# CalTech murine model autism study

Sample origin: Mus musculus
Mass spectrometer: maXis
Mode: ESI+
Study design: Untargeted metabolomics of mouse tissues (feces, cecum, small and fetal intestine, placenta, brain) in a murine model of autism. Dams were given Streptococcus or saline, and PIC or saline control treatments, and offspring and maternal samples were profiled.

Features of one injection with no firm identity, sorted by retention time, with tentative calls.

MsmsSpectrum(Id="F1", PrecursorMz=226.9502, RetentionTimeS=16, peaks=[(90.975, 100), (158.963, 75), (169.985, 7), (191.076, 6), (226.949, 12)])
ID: Likely salt cluster ion: C3H3O6Na4+. A better scan would help confirm this. Estimated probability 0.95.

MsmsSpectrum(Id="F2", PrecursorMz=147.0754, RetentionTimeS=18, peaks=[(84.043, 31, "C4H6NO+ (CH5NO2 lost)"), (84.079, 37), (112.851, 4), (130.049, 86, "C5H8NO3+ (NH3 lost)"), (130.085, 45), (147.075, 100, "C5H11N2O3+ precursor")])
ID: [M+H]+ of C5H10N2O3, probably Glutamine, NC(=O)CCC(N)C(=O)O. A better scan would help confirm this. Estimated probability 0.72.
Ranked candidates for C5H10N2O3 [M+H]+: Glutamine, NC(=O)CCC(N)C(=O)O, p=72% | other, p=28%

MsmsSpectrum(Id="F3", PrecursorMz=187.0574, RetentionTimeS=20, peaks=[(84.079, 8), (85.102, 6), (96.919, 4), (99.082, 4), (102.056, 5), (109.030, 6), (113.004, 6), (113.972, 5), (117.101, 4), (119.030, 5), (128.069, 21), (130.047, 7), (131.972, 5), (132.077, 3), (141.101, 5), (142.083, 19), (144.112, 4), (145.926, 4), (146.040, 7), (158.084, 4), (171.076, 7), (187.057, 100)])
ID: No confident match or formula.

MsmsSpectrum(Id="F4", PrecursorMz=282.1180, RetentionTimeS=103, peaks=[(85.101, 4, "C6H13+ (C5H3N5O4 lost)"), (109.073, 6), (115.039, 5, "C5H7O3+ (C6H9N5O lost)"), (119.084, 4), (120.073, 5), (124.083, 5), (131.000, 5), (136.071, 4, "C3H10N3O3+ (C8H6N2O lost)"), (137.044, 9, "C5H5N4O+ (C6H11NO3 lost)"), (150.076, 100), (151.060, 29, "C6H7N4O+ (C5H9NO3 lost)"), (194.955, 4), (201.011, 5), (224.048, 5), (245.076, 5), (254.119, 5), (257.962, 4), (258.057, 5), (280.154, 5), (282.117, 42, "C11H16N5O4+ precursor")])
ID: Ion formula probably C11H16N5O4+. Likely class: Purine nucleosides. Estimated probability 0.83.

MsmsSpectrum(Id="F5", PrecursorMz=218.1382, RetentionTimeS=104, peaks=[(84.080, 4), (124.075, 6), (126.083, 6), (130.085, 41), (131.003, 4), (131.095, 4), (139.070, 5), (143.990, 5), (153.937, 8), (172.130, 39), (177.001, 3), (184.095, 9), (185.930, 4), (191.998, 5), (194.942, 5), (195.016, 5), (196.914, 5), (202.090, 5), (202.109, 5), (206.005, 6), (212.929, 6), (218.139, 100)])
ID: Composition C10H20NO4+; not identified further.

MsmsSpectrum(Id="F6", PrecursorMz=312.1290, RetentionTimeS=108, peaks=[(119.081, 6, "C4H11N2O2+ (C8H7N3O3 lost)"), (151.040, 6, "C8H7O3+ (C4H11N5O2 lost)"), (165.065, 4, "C8H9N2O2+ (C4H9N3O3 lost)"), (179.011, 4), (179.091, 6), (180.086, 100), (181.088, 10), (190.048, 4), (212.946, 5), (231.016, 6), (235.045, 6, "C9H7N4O4+ (C3H11NO lost)"), (250.936, 4), (262.964, 5), (272.725, 6), (282.018, 5), (306.984, 8), (307.984, 6), (310.070, 5), (312.125, 17)])
ID: Ion C12H18N5O5+, likely [M+H]+ of C12H17N5O5; structure open. Likely class: Purine nucleosides. Estimated probability 0.89.
Ranked candidates for C12H17N5O5 [M+H]+: N2,N2-Dimethylguanosine, CN(C)c1nc2c(ncn2C2OC(CO)C(O)C2O)c(=O)[nH]1, p=30% | other, p=70%

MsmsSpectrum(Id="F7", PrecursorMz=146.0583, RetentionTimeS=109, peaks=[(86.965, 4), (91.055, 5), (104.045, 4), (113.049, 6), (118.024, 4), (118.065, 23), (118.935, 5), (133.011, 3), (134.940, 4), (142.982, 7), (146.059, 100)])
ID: By mass alone: 118.065 C8H8N+, 91.055 C7H7+. Often a marker: 91.055 (benzyl or tropylium); isomers are possible.

MsmsSpectrum(Id="F8", PrecursorMz=170.0592, RetentionTimeS=110, peaks=[(113.037, 10, "C9H5+ (C2H3NO lost)"), (115.055, 24, "C9H7+ (C2HNO lost)"), (130.006, 9), (148.018, 9), (150.025, 9), (170.060, 100, "C11H8NO+ precursor")])
ID: Ion formula probably C11H8NO+. Estimated probability 0.83.

MsmsSpectrum(Id="F9", PrecursorMz=338.0866, RetentionTimeS=117, peaks=[(148.075, 5, "C9H10NO+ (C6H6O7 lost)"), (162.056, 100, "C9H8NO2+ (C6H8O6 lost)"), (204.065, 5, "C11H10NO3+ (C4H6O5 lost)"), (207.101, 4, "C12H15O3+ (C3HNO5 lost)"), (338.084, 30, "C15H16NO8+ precursor")])
ID: Ion C15H16NO8+, likely [M+H]+ of C15H15NO8; structure open. Estimated probability 0.74.

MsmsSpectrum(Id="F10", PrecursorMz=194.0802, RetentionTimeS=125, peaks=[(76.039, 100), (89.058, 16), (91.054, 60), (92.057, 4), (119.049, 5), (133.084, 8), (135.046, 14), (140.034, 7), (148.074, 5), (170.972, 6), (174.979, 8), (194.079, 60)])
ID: Formula candidates: C10H12NO3+ (39% of fragment height). The first would be C10H11NO3 as [M+H]+. Under C10H12NO3+: peaks explained: 140.034 C6H6NO3+, 119.049 C8H7O+, 91.054 C7H7+, 76.039 C2H6NO2+.

MsmsSpectrum(Id="F11", PrecursorMz=266.1375, RetentionTimeS=126, peaks=[(119.087, 8), (130.056, 8), (130.122, 5, "C7H16NO+ (C7H4O3 lost)"), (132.081, 75, "C9H10N+ (C5H10O4 lost)"), (133.086, 6), (152.033, 8, "C7H6NO3+ (C7H14O lost)"), (172.992, 8), (174.100, 20), (178.086, 34, "C10H12NO2+ (C4H8O2 lost)"), (195.766, 10), (195.958, 6), (202.924, 7), (203.111, 6), (204.996, 6), (220.088, 6), (220.130, 35), (221.135, 7), (236.064, 8), (236.960, 5), (237.023, 6), (255.077, 6), (266.139, 100, "C14H20NO4+ precursor")])
ID: Ion formula probably C14H20NO4+. Estimated probability 0.81.

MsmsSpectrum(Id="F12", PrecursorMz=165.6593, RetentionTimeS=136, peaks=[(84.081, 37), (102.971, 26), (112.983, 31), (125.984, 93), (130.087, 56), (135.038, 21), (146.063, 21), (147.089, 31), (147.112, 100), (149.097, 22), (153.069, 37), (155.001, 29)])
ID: No annotation.

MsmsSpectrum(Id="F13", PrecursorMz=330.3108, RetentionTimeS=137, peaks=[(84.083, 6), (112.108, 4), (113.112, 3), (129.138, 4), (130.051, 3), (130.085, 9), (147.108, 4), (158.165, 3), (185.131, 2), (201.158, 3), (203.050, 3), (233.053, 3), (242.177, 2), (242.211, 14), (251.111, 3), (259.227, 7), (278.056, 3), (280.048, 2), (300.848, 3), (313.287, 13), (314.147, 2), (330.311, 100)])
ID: Ion formula probably C18H40N3O2+.

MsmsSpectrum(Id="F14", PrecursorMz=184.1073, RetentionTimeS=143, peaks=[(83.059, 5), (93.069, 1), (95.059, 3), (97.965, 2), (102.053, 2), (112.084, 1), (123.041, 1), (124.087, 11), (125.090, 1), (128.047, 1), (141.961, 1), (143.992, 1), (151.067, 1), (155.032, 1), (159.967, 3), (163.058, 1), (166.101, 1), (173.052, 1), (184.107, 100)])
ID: Precursor loses C2H4O2 to 124.087. By mass alone: 93.069 C7H9+.

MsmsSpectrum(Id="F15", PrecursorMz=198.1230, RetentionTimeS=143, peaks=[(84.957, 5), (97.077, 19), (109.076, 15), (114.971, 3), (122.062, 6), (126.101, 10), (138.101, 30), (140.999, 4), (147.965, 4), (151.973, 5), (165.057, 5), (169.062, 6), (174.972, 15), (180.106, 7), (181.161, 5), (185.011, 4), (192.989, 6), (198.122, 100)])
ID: Precursor loses C2H4O2 to 138.101. By mass alone: 109.076 C6H9N2+, 97.077 C5H9N2+.
